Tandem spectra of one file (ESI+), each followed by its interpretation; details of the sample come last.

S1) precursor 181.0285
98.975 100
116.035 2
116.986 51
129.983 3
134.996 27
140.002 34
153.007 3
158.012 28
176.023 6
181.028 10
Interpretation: Reads as calcium adduct ion (CaC6H9N2O2+). RT = 44 s

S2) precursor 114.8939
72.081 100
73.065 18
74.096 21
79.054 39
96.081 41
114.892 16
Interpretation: No formula scored well. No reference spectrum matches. RT = 10 s

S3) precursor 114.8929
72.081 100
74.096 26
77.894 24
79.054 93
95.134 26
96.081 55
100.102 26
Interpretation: No formula scored well. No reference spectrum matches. RT = 52 s

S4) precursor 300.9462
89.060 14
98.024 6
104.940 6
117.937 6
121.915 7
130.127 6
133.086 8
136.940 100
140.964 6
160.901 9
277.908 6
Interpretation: Reads as salt cluster ion (C6H9O6Na2K2+). This scan alone may not settle the call. RT = 49 s

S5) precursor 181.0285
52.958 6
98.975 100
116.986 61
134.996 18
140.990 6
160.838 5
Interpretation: Likely inorganic or metal-containing ion. RT = 35 s

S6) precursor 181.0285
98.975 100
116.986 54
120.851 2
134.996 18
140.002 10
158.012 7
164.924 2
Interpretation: Reads as calcium adduct ion (CaC6H9N2O2+). RT = 39 s

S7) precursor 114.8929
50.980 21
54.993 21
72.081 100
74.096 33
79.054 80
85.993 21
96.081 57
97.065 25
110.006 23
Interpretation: No formula scored well. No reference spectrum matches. RT = 47 s

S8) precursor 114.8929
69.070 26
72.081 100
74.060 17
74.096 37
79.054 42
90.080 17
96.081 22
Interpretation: No formula scored well. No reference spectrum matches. RT = 7 s

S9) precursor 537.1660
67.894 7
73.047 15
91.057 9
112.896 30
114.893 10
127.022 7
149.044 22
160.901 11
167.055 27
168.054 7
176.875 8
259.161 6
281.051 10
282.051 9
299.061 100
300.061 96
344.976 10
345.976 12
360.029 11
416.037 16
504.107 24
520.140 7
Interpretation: Likely siloxane background ion. RT = 43 s

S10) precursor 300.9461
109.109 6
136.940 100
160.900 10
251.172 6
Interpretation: Likely inorganic or metal-containing ion. RT = 53 s

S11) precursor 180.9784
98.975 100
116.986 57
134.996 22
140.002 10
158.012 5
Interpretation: Likely inorganic or metal-containing ion. RT = 54 s

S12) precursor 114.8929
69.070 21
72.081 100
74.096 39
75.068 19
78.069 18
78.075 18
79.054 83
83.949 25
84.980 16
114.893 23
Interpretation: No formula scored well. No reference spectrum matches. RT = 22 s

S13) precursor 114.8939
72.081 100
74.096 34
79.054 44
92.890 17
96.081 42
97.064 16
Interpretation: No formula scored well. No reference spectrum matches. RT = 5 s

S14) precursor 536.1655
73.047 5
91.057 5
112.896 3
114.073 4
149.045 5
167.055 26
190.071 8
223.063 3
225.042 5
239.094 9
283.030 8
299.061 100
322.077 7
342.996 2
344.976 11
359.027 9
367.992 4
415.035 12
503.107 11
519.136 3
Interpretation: Likely siloxane background ion. RT = 37 s

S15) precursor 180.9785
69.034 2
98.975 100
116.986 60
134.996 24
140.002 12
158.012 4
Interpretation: Likely inorganic or metal-containing ion. RT = 44 s

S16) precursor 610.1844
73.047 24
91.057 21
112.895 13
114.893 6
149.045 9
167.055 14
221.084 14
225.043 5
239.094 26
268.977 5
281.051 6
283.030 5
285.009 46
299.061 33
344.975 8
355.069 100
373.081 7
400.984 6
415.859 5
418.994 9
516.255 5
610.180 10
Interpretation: Likely siloxane background ion. RT = 38 s

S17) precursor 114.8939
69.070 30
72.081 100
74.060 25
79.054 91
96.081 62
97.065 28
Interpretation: No formula scored well. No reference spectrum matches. RT = 26 s

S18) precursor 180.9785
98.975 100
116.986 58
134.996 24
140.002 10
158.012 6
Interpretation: Likely inorganic or metal-containing ion. RT = 49 s

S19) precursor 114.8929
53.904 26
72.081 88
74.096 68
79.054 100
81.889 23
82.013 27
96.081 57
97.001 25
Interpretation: No formula scored well. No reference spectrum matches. RT = 17 s

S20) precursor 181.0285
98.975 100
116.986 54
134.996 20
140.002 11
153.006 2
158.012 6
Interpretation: Reads as calcium adduct ion (CaC6H9N2O2+). RT = 50 s

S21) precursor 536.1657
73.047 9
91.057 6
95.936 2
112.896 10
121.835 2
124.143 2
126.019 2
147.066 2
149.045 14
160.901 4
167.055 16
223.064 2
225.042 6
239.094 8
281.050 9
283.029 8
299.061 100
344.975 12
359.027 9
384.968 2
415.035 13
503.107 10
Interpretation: Likely siloxane background ion. RT = 48 s

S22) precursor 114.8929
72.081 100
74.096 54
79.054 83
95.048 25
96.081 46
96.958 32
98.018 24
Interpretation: No formula scored well. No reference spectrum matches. RT = 28 s

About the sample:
MS platform: Thermo Fusion
Run type: blank
Project: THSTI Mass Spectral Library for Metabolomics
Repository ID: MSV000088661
